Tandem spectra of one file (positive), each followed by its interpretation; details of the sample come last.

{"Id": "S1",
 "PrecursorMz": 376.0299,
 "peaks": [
  {"mz": 256.0426, "intensity": 9, "ion": "C14H10NO2S+"},
  {"mz": 282.0215, "intensity": 8, "ion": "C15H8NO3S+ (loss of C2H6O2S)"},
  {"mz": 283.0296, "intensity": 23, "ion": "C15H9NO3S+•"},
  {"mz": 284.0348, "intensity": 15, "ion": "C15H10NO3S+ (loss of C2H4O2S)"},
  {"mz": 301.0852, "intensity": 7},
  {"mz": 302.0301, "intensity": 26, "ion": "C15H12NO2S2+ (loss of C2H2O3)"},
  {"mz": 312.0146, "intensity": 14, "ion": "C16H10NO2S2+ (loss of CH2O2 + H2O)"},
  {"mz": 330.0248, "intensity": 100, "ion": "C16H12NO3S2+ (loss of CH2O2)"},
  {"mz": 330.0871, "intensity": 13},
  {"mz": 331.0283, "intensity": 17},
  {"mz": 332.0215, "intensity": 6},
  {"mz": 358.0198, "intensity": 49, "ion": "C17H12NO4S2+ (loss of H2O)"},
  {"mz": 359.0219, "intensity": 9},
  {"mz": 376.0305, "intensity": 94, "ion": "C17H14NO5S2+ precursor"}
]}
C17H14NO5S2+; most likely C17H13NO5S2 as [M+H]+. No structure assigned. It comes off at 7.8 min.

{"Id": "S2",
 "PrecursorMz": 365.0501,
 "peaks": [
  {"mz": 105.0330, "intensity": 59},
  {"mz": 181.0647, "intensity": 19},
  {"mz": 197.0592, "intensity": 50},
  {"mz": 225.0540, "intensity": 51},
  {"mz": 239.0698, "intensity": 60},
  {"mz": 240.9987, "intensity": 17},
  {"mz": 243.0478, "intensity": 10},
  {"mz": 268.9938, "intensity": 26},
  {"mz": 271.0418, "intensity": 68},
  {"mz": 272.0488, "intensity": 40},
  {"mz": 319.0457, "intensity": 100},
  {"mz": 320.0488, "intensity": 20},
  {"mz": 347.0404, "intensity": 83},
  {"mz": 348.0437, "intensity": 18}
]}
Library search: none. No formula scored well. Precursor loses H2O to 347.0404, CH2O2 to 319.0457. It comes off at 8.1 min.

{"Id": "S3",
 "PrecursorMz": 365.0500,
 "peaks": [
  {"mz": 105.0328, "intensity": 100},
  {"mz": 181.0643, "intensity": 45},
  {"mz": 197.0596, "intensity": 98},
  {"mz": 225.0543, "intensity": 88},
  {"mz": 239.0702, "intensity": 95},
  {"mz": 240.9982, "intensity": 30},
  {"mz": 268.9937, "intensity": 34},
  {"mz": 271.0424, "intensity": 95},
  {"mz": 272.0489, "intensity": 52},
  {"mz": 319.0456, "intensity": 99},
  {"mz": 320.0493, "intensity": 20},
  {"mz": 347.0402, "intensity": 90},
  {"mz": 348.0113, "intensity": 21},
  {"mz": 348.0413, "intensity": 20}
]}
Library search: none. Candidate ion formulas, none certain: C17H17O5S2+ 0.41. Precursor loses H2O to 347.0402, CH2O2 to 319.0456. It comes off at 8.1 min.

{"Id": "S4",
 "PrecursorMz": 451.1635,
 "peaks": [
  {"mz": 83.0489, "intensity": 27, "ion": "C5H7O+"},
  {"mz": 117.0095, "intensity": 23},
  {"mz": 135.0195, "intensity": 14, "ion": "C4H8O3P+"},
  {"mz": 147.0202, "intensity": 14, "ion": "C5H8O3P+"},
  {"mz": 165.0303, "intensity": 34, "ion": "C5H10O4P+"},
  {"mz": 175.0147, "intensity": 76, "ion": "C6H8O4P+"},
  {"mz": 227.0467, "intensity": 11, "ion": "C10H12O4P+"},
  {"mz": 231.0784, "intensity": 9},
  {"mz": 275.0680, "intensity": 11},
  {"mz": 331.1305, "intensity": 22},
  {"mz": 339.0390, "intensity": 8, "ion": "C11H17O8P2+"},
  {"mz": 395.1014, "intensity": 100, "ion": "C15H25O8P2+ (loss of C4H8)"},
  {"mz": 396.1056, "intensity": 17},
  {"mz": 451.1641, "intensity": 56, "ion": "C19H33O8P2+ precursor"}
]}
Tentative composition C19H33O8P2+. It comes off at 8.3 min.

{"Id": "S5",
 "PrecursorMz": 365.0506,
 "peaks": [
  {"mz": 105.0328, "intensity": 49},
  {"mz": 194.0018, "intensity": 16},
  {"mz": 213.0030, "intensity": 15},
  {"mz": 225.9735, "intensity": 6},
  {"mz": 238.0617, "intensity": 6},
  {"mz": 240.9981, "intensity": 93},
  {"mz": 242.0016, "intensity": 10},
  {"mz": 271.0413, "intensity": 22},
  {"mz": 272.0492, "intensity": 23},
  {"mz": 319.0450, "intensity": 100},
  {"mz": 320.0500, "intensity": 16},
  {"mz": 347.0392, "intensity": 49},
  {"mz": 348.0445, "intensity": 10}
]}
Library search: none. No formula scored well. Precursor loses H2O to 347.0392, CH2O2 to 319.0450. It comes off at 7.8 min.

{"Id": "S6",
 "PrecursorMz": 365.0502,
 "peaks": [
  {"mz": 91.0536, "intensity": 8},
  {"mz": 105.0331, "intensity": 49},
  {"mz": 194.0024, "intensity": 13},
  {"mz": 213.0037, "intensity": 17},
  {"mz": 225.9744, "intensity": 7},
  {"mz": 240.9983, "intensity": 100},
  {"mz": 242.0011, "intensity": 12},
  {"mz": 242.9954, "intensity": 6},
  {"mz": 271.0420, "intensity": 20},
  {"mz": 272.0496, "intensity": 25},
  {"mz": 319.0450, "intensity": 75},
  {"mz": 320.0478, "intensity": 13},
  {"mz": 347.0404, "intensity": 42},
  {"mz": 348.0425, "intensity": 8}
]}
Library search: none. No formula scored well. Precursor loses H2O to 347.0404, CH2O2 to 319.0450. Small ions: 91.0536 C7H7+. It comes off at 7.9 min.

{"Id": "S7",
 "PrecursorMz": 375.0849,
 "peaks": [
  {"mz": 259.0098, "intensity": 3},
  {"mz": 301.0858, "intensity": 2, "ion": "C20H13O3+ (loss of C2H2O3)"},
  {"mz": 329.0814, "intensity": 6, "ion": "C21H13O4+ (loss of CH2O2)"},
  {"mz": 330.0886, "intensity": 10, "ion": "C21H14O4+•"},
  {"mz": 331.0945, "intensity": 4},
  {"mz": 347.0923, "intensity": 4},
  {"mz": 357.0754, "intensity": 2, "ion": "C22H13O5+ (loss of H2O)"},
  {"mz": 375.0863, "intensity": 100, "ion": "C22H15O6+ precursor"}
]}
C22H15O6+; most likely C22H14O6 as [M+H]+. No structure assigned. It comes off at 7.6 min.

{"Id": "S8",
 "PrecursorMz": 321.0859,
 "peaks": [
  {"mz": 247.0861, "intensity": 100, "ion": "C16H11N2O+ (loss of C2H2O3)"},
  {"mz": 248.0899, "intensity": 17},
  {"mz": 257.0708, "intensity": 5, "ion": "C17H9N2O+ (loss of CH2O2 + H2O)"},
  {"mz": 275.0803, "intensity": 6, "ion": "C17H11N2O2+ (loss of CH2O2)"},
  {"mz": 303.0756, "intensity": 23, "ion": "C18H11N2O3+ (loss of H2O)"},
  {"mz": 321.0864, "intensity": 43, "ion": "C18H13N2O4+ precursor"}
]}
C18H13N2O4+; most likely C18H12N2O4 as [M+H]+. No structure assigned. It comes off at 7.6 min.

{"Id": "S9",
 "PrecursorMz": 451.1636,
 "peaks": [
  {"mz": 82.9887, "intensity": 12, "ion": "H4O3P+"},
  {"mz": 83.0488, "intensity": 39, "ion": "C5H7O+"},
  {"mz": 117.0093, "intensity": 28},
  {"mz": 135.0197, "intensity": 15, "ion": "C4H8O3P+"},
  {"mz": 147.0199, "intensity": 17, "ion": "C5H8O3P+"},
  {"mz": 165.0304, "intensity": 42, "ion": "C5H10O4P+"},
  {"mz": 175.0147, "intensity": 100, "ion": "C6H8O4P+"},
  {"mz": 227.0464, "intensity": 15, "ion": "C10H12O4P+"},
  {"mz": 231.0775, "intensity": 12, "ion": "C10H16O4P+"},
  {"mz": 275.0672, "intensity": 12},
  {"mz": 331.1294, "intensity": 21},
  {"mz": 395.1015, "intensity": 86, "ion": "C15H25O8P2+ (loss of C4H8)"},
  {"mz": 396.1053, "intensity": 16},
  {"mz": 451.1653, "intensity": 45, "ion": "C19H33O8P2+ precursor"}
]}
Tentative composition C19H33O8P2+. It comes off at 8.3 min.

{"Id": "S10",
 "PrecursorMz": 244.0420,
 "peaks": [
  {"mz": 183.0669, "intensity": 6, "ion": "C12H9NO+•"},
  {"mz": 185.0468, "intensity": 5, "ion": "C11H7NO2+•"},
  {"mz": 196.0389, "intensity": 5},
  {"mz": 199.0629, "intensity": 31, "ion": "C12H9NO2+•"},
  {"mz": 201.0236, "intensity": 23, "ion": "C11H7NOS+•"},
  {"mz": 211.0620, "intensity": 13, "ion": "C13H9NO2+•"},
  {"mz": 229.0189, "intensity": 45, "ion": "C12H7NO2S+•"},
  {"mz": 230.0210, "intensity": 6},
  {"mz": 244.0421, "intensity": 100, "ion": "C13H10NO2S+ precursor"}
]}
Tentative composition C13H10NO2S+. It comes off at 8.4 min.
Candidates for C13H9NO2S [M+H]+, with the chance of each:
  2-(Methylthio)-3H-phenoxazin-3-one, CSc1cc2nc3ccccc3oc-2cc1=O, p=43%
  7-methylsulfanylphenoxazin-3-one, CSc1ccc2nc3ccc(=O)cc-3oc2c1, p=3%
  something else, p=54%

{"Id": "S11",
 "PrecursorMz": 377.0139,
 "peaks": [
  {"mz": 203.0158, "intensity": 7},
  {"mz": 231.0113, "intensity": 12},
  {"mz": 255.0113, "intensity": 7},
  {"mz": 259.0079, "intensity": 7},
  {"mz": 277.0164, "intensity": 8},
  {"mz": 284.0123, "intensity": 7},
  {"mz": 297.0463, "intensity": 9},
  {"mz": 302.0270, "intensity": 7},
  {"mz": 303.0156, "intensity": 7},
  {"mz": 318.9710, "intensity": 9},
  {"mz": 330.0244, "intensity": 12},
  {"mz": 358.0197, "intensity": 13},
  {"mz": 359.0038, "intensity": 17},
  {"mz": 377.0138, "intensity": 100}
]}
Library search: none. No formula scored well. Precursor loses H2O to 359.0038, HPO3 to 297.0463. It comes off at 8.4 min.

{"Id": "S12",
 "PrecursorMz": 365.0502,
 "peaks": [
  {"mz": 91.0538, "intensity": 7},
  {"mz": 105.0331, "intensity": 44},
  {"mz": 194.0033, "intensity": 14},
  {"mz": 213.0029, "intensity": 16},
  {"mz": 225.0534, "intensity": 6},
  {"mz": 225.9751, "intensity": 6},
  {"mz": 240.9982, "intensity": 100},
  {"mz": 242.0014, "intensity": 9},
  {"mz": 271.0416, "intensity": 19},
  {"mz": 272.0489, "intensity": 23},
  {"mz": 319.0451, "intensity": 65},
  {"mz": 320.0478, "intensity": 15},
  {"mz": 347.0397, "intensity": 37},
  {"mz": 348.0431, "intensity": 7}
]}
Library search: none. No formula scored well. Precursor loses H2O to 347.0397, CH2O2 to 319.0451. Small ions: 91.0538 C7H7+. It comes off at 7.9 min.

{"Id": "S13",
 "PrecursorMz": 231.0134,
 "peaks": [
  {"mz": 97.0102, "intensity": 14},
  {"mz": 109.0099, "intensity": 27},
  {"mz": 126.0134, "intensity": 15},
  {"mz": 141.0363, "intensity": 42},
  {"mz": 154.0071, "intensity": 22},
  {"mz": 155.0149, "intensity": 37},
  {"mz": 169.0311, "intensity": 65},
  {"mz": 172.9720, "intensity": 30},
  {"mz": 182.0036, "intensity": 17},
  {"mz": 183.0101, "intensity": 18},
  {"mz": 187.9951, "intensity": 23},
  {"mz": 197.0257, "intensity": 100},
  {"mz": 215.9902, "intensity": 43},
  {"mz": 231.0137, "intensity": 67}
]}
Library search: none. Candidate ion formulas, none certain: C9H11O3S2+ 0.78. If right, neutral C9H10O3S2, [M+H]+. Under C9H11O3S2+: main product ions: 197.0257 C9H9O3S+, 183.0101 C8H7O3S+, 172.9720 C6H5O2S2+, 169.0311 C8H9O2S+, 155.0149 C7H7O2S+, 141.0363 C7H9OS+, 109.0099 C6H5S+, 97.0102 C5H5S+. Precursor loses H2S to 197.0257, CH4S to 183.0101. It comes off at 7.8 min.

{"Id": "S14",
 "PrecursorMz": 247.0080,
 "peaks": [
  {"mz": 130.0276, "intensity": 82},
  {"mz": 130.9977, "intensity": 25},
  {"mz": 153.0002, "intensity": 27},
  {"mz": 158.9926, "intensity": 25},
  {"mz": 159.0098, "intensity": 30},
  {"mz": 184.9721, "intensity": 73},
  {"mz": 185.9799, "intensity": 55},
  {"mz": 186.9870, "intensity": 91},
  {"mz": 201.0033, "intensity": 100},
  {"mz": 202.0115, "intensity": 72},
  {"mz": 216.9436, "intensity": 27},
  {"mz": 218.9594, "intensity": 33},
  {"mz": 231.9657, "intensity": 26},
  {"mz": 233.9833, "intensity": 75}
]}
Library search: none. No formula scored well. Precursor loses CH2O2 to 201.0033, C2H4O2 to 186.9870. It comes off at 8.0 min.

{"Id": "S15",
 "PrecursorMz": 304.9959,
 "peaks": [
  {"mz": 170.0216, "intensity": 12, "ion": "C8H10S2+•"},
  {"mz": 182.9931, "intensity": 11, "ion": "C8H7OS2+"},
  {"mz": 200.9497, "intensity": 26, "ion": "C7H5OS3+"},
  {"mz": 203.0021, "intensity": 47, "ion": "C8H11S3+"},
  {"mz": 210.9878, "intensity": 15, "ion": "C9H7O2S2+ (loss of C2H6O2S)"},
  {"mz": 215.9733, "intensity": 21, "ion": "C8H8OS3+•"},
  {"mz": 228.9444, "intensity": 21, "ion": "C8H5O2S3+ (loss of C3H8O2)"},
  {"mz": 230.9961, "intensity": 73, "ion": "C9H11OS3+ (loss of C2H2O3)"},
  {"mz": 243.9679, "intensity": 57, "ion": "C9H8O2S3+•"},
  {"mz": 258.9913, "intensity": 52, "ion": "C10H11O2S3+ (loss of CH2O2)"},
  {"mz": 271.9625, "intensity": 21, "ion": "C10H8O3S3+•"},
  {"mz": 286.9861, "intensity": 100, "ion": "C11H11O3S3+ (loss of H2O)"},
  {"mz": 287.9890, "intensity": 16},
  {"mz": 288.9824, "intensity": 10}
]}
Tentative composition C11H13O4S3+. It comes off at 7.9 min.
Candidates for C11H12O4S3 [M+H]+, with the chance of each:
  CSC1=C(CC(=O)O)C(=O)C(SC)=C(SC)C1=O (in silico), p=12%
  something else, p=88%

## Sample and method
Sample origin: Burkholderia cenocepacia
Mass spectrometer: impact II
Genotype: wild type
Method: positive mode, impact II
Medium: M9 minimal medium
Extract: ethyl acetate
Strain: J2315
Study: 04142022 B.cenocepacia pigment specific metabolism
